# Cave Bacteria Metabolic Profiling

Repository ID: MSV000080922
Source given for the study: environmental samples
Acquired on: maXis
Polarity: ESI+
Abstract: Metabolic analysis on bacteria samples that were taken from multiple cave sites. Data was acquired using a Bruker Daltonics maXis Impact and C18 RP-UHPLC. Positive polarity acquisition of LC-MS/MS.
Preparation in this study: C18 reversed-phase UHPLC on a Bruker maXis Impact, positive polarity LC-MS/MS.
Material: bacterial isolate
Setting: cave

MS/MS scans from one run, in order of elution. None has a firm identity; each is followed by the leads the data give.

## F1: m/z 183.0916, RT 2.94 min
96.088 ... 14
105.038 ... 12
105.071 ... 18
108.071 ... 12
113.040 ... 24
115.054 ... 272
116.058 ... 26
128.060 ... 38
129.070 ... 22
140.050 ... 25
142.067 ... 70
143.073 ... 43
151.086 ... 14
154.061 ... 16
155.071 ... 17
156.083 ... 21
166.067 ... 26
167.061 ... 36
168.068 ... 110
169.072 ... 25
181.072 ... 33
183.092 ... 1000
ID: [M+H]+ of C12H10N2, probably Harman, Cc1nccc2c1[nH]c1ccccc12. Likely class: Harmala alkaloids. Confidence 0.88.
Ranked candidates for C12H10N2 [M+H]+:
0.88 Harman, Cc1nccc2c1[nH]c1ccccc12
0.12 not listed

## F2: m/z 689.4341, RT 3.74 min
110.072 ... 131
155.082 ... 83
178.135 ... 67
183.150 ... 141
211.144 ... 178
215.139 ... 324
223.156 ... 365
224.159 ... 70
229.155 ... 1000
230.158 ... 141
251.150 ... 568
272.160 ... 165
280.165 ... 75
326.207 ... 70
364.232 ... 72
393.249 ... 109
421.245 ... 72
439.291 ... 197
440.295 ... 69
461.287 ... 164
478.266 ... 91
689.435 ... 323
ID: [M+H]+ of C34H56N8O7; a weak lead is CC(C)CC(N)C(=O)NC(Cc1cnc[nH]1)C(=O)NC(CC(C)C)C(=O)N1CCCC1C(=O)NC(CC(C)C)C(=O)N1CCCC1C(=O)O or something close to it. Confidence 0.51.

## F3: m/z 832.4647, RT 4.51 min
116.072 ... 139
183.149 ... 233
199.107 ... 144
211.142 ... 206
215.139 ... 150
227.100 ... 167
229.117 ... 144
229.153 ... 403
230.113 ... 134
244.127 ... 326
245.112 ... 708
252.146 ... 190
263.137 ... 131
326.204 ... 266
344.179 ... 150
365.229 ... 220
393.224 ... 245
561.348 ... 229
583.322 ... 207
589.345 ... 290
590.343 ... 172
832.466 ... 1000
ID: Low-mass fragments fit 116.072 C5H10NO2+.

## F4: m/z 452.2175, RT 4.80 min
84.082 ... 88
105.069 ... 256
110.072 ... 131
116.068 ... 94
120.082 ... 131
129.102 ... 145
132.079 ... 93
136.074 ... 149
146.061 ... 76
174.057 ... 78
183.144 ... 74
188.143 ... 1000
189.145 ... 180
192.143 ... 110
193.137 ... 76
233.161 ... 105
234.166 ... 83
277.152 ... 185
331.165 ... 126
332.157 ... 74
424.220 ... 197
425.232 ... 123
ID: Neutral losses: CO to 424.220. Low-mass fragments fit 84.082 C5H10N+.

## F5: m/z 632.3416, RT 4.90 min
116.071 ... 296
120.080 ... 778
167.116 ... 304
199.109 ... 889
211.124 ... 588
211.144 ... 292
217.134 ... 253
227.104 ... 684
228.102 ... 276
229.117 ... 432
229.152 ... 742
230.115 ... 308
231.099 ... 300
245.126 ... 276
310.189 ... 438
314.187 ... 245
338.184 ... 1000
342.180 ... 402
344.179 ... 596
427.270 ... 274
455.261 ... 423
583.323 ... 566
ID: Low-mass fragments fit 116.071 C5H10NO2+.

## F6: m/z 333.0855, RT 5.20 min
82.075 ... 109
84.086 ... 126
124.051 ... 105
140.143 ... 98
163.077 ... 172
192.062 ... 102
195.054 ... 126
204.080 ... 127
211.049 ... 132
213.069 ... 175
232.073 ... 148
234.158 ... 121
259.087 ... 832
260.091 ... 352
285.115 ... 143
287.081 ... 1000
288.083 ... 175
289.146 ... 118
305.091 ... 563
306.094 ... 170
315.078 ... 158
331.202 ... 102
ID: Best ion formula, uncertain: C19H13N2O4+. Confidence 0.57.
Ranked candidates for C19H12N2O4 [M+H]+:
0.31 O=C(O)C1=C2C(O)=Nc3cccc(c32)C2(C1)C(O)=Nc1ccccc12
0.69 not listed

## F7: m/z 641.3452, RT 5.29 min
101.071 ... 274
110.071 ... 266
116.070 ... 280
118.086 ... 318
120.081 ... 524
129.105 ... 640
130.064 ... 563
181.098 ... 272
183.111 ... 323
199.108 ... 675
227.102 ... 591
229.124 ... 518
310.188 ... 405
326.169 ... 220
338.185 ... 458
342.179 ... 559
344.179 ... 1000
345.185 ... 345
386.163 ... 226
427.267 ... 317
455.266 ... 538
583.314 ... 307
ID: Low-mass fragments fit 118.086 C5H12NO2+, 116.070 C5H10NO2+, 101.071 C4H9N2O+.

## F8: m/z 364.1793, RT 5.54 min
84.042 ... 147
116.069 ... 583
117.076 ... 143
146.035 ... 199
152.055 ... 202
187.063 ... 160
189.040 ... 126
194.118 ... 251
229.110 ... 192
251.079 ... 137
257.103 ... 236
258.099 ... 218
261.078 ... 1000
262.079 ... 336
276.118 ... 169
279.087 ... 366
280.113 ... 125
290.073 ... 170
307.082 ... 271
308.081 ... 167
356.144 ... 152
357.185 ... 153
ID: Tentative formulas, best first: C16H30NO6S+ (65% of fragment height). Low-mass fragments fit 116.069 C5H10NO2+.

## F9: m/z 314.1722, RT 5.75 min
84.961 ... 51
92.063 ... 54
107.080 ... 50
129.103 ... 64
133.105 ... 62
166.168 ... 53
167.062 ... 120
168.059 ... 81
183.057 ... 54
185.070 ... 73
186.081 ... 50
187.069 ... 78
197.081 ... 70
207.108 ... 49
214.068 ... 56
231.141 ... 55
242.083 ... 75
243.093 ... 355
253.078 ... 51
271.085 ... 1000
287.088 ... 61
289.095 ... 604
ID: Composition C17H25NNaO3+; not identified further. Another ion of the same compound would help confirm this. Much of the strong signal is not assigned to this ion.

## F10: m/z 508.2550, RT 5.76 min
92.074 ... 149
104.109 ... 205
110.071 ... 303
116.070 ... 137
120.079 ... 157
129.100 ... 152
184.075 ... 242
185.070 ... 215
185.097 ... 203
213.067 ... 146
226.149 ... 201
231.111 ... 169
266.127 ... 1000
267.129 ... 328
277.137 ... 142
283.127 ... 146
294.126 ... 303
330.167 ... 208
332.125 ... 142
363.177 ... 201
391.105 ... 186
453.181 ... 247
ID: Low-mass fragments fit 116.070 C5H10NO2+.

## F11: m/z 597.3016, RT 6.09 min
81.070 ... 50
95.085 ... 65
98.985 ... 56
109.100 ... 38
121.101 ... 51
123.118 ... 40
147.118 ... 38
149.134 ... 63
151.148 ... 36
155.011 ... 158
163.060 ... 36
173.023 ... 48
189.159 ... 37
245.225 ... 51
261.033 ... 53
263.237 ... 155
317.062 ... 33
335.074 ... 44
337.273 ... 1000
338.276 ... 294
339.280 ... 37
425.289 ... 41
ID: Tentatively the lipid LPI 18:2 (C27H49O12P, [M+H]+). Confidence 0.66.

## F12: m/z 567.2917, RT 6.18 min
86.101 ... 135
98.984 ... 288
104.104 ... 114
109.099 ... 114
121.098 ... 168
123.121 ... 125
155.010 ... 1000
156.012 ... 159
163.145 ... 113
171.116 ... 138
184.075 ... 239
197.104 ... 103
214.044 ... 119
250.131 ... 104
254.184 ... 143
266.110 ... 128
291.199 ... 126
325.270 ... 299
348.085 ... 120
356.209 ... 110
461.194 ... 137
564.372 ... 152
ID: Best ion formula, uncertain: C26H48O11P+. Another ion of the same compound would help confirm this. Confidence 0.72.

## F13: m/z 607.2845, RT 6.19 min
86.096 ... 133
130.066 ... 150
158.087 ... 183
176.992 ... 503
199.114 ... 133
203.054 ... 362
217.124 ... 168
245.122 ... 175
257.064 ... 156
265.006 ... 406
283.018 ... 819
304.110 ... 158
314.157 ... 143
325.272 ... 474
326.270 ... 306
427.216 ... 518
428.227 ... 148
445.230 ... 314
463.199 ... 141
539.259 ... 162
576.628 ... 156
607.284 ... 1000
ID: Neutral losses: C6H10O5 to 445.230, C6H12O6 to 427.216. Low-mass fragments fit 86.096 C5H12N+. Possible markers: 86.096 (leucine or isoleucine immonium).

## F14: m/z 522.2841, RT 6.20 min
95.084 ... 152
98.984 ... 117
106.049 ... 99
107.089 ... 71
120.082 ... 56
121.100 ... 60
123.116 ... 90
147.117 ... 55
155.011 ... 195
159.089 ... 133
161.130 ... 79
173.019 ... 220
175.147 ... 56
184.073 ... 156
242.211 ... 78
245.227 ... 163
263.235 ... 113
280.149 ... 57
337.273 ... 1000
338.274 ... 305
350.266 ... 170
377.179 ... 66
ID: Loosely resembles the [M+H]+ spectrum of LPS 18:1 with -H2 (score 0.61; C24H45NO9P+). Tentative formulas, best first: C24H45NO9P+ (93% of fragment height). Low-mass fragments fit 106.049 C3H8NO3+.

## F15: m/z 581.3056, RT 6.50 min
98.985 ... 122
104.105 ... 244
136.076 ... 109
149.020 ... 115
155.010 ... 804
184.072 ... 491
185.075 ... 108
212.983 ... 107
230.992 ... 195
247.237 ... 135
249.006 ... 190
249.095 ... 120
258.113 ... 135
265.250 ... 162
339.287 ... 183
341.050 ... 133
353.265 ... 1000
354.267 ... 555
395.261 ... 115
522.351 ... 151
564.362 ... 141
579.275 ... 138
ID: Low-mass fragments fit 104.105 C5H14NO+. Possible markers: 104.105 (choline).

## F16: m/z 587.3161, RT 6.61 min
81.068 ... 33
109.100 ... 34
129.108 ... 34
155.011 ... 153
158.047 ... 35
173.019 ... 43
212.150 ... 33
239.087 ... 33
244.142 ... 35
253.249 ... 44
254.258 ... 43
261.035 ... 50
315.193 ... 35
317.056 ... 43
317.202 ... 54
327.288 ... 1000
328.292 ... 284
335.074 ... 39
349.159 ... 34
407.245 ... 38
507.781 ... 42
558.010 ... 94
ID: Tentatively the lipid LPI 17:0 (C26H51O12P, [M+H]+). Confidence 0.65.

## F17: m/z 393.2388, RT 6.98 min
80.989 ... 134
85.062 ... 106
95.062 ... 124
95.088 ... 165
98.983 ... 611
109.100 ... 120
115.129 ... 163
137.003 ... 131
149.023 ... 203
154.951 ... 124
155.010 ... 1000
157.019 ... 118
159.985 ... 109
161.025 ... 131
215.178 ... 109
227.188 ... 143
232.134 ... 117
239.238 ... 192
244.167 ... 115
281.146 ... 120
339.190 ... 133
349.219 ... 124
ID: Low-mass fragments fit 95.062 C5H7N2+.

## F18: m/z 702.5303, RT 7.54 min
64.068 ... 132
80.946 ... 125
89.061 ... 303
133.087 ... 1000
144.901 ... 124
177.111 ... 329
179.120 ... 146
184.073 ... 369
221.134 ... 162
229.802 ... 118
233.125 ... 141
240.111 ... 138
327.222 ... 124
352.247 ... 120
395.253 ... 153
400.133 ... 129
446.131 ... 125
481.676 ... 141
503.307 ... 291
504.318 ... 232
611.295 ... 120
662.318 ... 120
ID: Low-mass fragments fit 89.061 C4H9O2+. Possible markers: 89.061 (polyethylene glycol unit).

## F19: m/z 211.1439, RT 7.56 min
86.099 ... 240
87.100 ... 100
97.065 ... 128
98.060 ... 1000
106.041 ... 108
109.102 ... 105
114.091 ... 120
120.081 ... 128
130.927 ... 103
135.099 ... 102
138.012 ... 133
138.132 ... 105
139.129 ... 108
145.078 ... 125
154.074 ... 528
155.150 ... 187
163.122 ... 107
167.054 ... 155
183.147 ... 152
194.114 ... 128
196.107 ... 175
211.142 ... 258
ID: [M+H]+ of C11H18N2O2; a weak lead is Cyclo(proline-leucine), CC(C)CC1NC(=O)C2CCCN2C1=O or something close to it. Confidence 0.58.
Ranked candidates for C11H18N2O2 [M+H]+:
0.58 Cyclo(proline-leucine), CC(C)CC1NC(=O)C2CCCN2C1=O
0.42 not listed
